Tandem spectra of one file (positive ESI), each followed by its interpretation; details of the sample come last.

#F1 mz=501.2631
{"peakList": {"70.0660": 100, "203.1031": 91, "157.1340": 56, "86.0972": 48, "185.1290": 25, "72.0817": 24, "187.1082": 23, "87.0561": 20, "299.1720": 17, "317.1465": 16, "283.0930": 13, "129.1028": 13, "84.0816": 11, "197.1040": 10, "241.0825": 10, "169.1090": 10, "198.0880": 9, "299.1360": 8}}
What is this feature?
Small ions: 169.1090 C7H13N4O+, 157.1340 C8H17N2O+, 129.1028 C6H13N2O+, 87.0561 C3H7N2O+, 86.0972 C5H12N+, 84.0816 C5H10N+. Formula: undetermined. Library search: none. Observed at 1.1 min.

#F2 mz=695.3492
{"peakList": {"110.0719": [100, "C5H8N3+"], "70.0660": [41, "C4H8N+"], "252.1098": [33, "C10H14N5O3+"], "244.1298": [22, "C10H18N3O4+"], "169.1088": [15, "C7H13N4O+"], "207.0882": [15, "C9H11N4O2+"], "235.0834": [14, "C10H11N4O3+"], "291.1212": [13, "C12H15N6O3+"], "339.1423": [11, "C13H19N6O5+"], "147.0770": [9, "C5H11N2O3+"], "112.0875": [9, "C5H10N3+"], "127.0873": [7, "C6H11N2O+"], "303.1215": [7, "C13H15N6O3+"], "86.0972": [7, "C5H12N+"], "155.0817": [7, "C7H11N2O2+"], "215.1394": [7, "C10H19N2O3+"], "321.1320": [6, "C13H17N6O4+"], "197.1037": [5, "C8H13N4O2+"]}}
Which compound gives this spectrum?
Likely formula C29H46N10O10 ([M+H]+, ion C29H47N10O10+). Confidence 0.72. Observed at 1.1 min.

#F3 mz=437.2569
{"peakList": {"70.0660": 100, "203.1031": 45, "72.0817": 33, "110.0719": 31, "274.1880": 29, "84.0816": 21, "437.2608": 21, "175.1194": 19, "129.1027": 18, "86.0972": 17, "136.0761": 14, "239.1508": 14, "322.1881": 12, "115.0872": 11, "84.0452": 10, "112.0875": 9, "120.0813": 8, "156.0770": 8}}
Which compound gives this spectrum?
Small ions: 156.0770 C6H10N3O2+, 136.0761 C8H10NO+, 129.1027 C6H13N2O+, 120.0813 C8H10N+, 115.0872 C5H11N2O+, 112.0875 C5H10N3+, 110.0719 C5H8N3+, 86.0972 C5H12N+, 84.0816 C5H10N+, 84.0452 C4H6NO+. Formula: undetermined. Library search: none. Observed at 1.0 min.

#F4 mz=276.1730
{"peakList": {"259.1448": [100, "C15H19N2O2+ (NH3 lost)"], "276.1714": [58, "C15H22N3O2+ (precursor)"], "84.0816": [26, "C5H10N+ (C10H12N2O2 lost)"], "86.0972": [26, "C5H12N+ (C10H10N2O2 lost)"], "120.0813": [23, "C8H10N+ (C7H12N2O2 lost)"], "175.0870": [22, "C10H11N2O+ (C5H11NO lost)"], "231.1500": [21, "C14H19N2O+ (CH3NO lost)"], "132.1023": [18, "C6H14NO2+ (C9H8N2 lost)"], "91.0550": [17, "C7H7+ (C8H15N3O2 lost)"], "129.1027": [12, "C6H13N2O+ (C9H9NO lost)"], "60.0453": [11, "C2H6NO+"], "189.1238": 11, "145.0611": 10, "117.0664": [10, "C4H9N2O2+ (C11H13N lost)"], "203.0820": [9, "C11H11N2O2+ (C4H11N lost)"], "112.0763": [8, "C6H10NO+ (C9H12N2O lost)"], "143.1183": [8, "C7H15N2O+ (C8H7NO lost)"], "130.0656": [7, "C9H8N+ (C6H14N2O2 lost)"]}}
Identity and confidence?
Best ion formula, uncertain: C15H22N3O2+. Confidence 0.79. Observed at 1.1 min.

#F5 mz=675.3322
{"peakList": {"70.0660": [100, "C4H8N+"], "241.1301": 84, "112.0875": [51, "C5H10N3+"], "86.0972": [22, "C5H12N+"], "269.1251": 18, "199.1082": [16, "C9H15N2O3+"], "60.0566": 15, "157.1088": [15, "C6H13N4O+"], "140.0822": [15, "C6H10N3O+"], "215.1398": [14, "C10H19N2O3+"], "227.1032": [12, "C10H15N2O4+"], "115.0872": [10, "C5H11N2O+"], "102.0556": [9, "C4H8NO2+"], "226.1192": [9, "C10H16N3O3+"], "84.0451": [8, "C4H6NO+"], "71.0500": [6, "C4H7O+"], "259.0930": [6, "C10H15N2O6+"], "197.1292": [6, "C10H17N2O2+"]}}
Which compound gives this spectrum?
[M+H]+ of C27H46N8O12; a weak lead is CC(C)CC(NC(=O)C(CCC(=O)O)NC(=O)C(N)CCCN=C(N)N)C(=O)NC(CCC(=O)O)C(=O)NC(CCC(=O)O)C(=O)O or something close to it. Class: Polypeptides. Confidence 0.50. Observed at 1.0 min.

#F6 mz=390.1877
{"peakList": {"86.0972": [100, "C5H12N+"], "215.1396": [58, "C10H19N2O3+ (C6H9NO5 lost)"], "243.1345": [32, "C11H19N2O4+ (C5H9NO4 lost)"], "148.0608": [22, "C5H10NO4+"], "84.0452": [20, "C4H6NO+"], "102.0556": [18, "C4H8NO2+"], "259.0930": [18, "C10H15N2O6+ (C6H13NO2 lost)"], "130.0503": [13, "C5H8NO3+"], "197.1289": [10, "C10H17N2O2+ (C6H11NO6 lost)"], "241.0822": [9, "C10H13N2O5+ (C6H15NO3 lost)"], "70.0660": [5, "C4H8N+"], "129.1027": [5, "C6H13N2O+"], "84.0816": [5, "C5H10N+"], "277.1039": 3, "152.1073": 3, "72.0817": 2, "129.0663": 2, "170.1180": 2}}
What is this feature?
[M+H]+ of C16H27N3O8; a weak lead is Leu-Glu-Glu, CC(C)CC(N)C(=O)NC(CCC(=O)O)C(=O)NC(CCC(=O)O)C(=O)O or something close to it. Class: Polypeptides. Confidence 0.52. Observed at 1.1 min.
Ranked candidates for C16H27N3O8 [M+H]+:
  0.40 Leu-Glu-Glu, CC(C)CC(N)C(=O)NC(CCC(=O)O)C(=O)NC(CCC(=O)O)C(=O)O
  0.06 Ile-Glu-Glu, CCC(C)C(N)C(=O)NC(CCC(=O)O)C(=O)NC(CCC(=O)O)C(=O)O
  0.54 not listed

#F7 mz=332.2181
{"peakList": {"86.0972": [100, "C5H12N+"], "185.1653": [49, "C10H21N2O+ (C5H9NO4 lost)"], "72.0816": [32, "C4H10N+"], "213.1602": [14, "C11H21N2O2+ (C4H9NO3 lost)"], "199.1810": [7, "C11H23N2O+ (C4H7NO4 lost)"], "215.1396": [7, "C10H19N2O3+ (C5H11NO2 lost)"], "201.0875": [4, "C8H13N2O4+ (C7H17NO lost)"], "243.1343": 3, "120.0812": 3, "219.1343": 3, "102.0556": 3, "201.1237": 3, "70.0660": 3, "120.0663": 2, "69.0707": 2, "314.2081": 2, "227.1759": 2, "173.0925": 2}}
Annotation?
Likely formula C15H29N3O5 ([M+H]+, ion C15H30N3O5+). Class: Polypeptides. Confidence 0.98. Observed at 1.1 min.
Ranked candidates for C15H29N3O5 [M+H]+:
  0.09 Ile-Ile-Ser, CCC(C)C(N)C(=O)NC(C(=O)NC(CO)C(=O)O)C(C)CC
  0.08 Ile-Leu-Ser, CCC(C)C(N)C(=O)NC(CC(C)C)C(=O)NC(CO)C(=O)O
  0.07 Leu-Ile-Ser, CCC(C)C(NC(=O)C(N)CC(C)C)C(=O)NC(CO)C(=O)O
  0.05 Leu-Leu-Ser, CC(C)CC(N)C(=O)NC(CC(C)C)C(=O)NC(CO)C(=O)O
  0.71 not listed

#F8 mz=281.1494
{"peakList": {"136.0760": [100, "C8H10NO+ (C6H11NO3 lost)"], "72.0816": [83, "C4H10N+"], "182.0816": [12, "C9H12NO3+ (C5H9NO lost)"], "120.0813": [7, "C8H10N+ (C6H11NO4 lost)"], "119.0496": [6, "C8H7O+ (C6H14N2O3 lost)"], "165.0550": [5, "C9H9O3+ (C5H12N2O lost)"], "281.1496": [5, "C14H21N2O4+ (precursor)"], "55.0552": [5, "C4H7+"], "91.0549": 4, "235.1445": 3, "121.0652": 2, "104.0534": 2, "84.0815": 2, "70.0660": 2, "86.0972": 2, "118.0867": 2, "129.1026": 2, "116.0711": 1}}
What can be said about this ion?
[M+H]+ of C14H20N2O4; a weak lead is Val-Tyr, CC(C)C(N)C(=O)NC(Cc1ccc(O)cc1)C(=O)O or something close to it. Class: Carboxylic acids and derivatives. Confidence 0.69. Observed at 1.1 min.
Ranked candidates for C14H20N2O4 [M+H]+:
  0.22 Val-Tyr, CC(C)C(N)C(=O)NC(Cc1ccc(O)cc1)C(=O)O
  0.05 Tyrosyl-Valine, CC(C)C(NC(=O)C(N)Cc1ccc(O)cc1)C(=O)O
  0.73 not listed

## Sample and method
Instrument: Q Exactive
Treatment: chemical mixture added
Extract: methanol-water 1:1
Run type: medium control
Method: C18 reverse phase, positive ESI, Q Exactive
Time: 24 h
Project: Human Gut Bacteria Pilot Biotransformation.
Keywords: biotransformation, hamburger
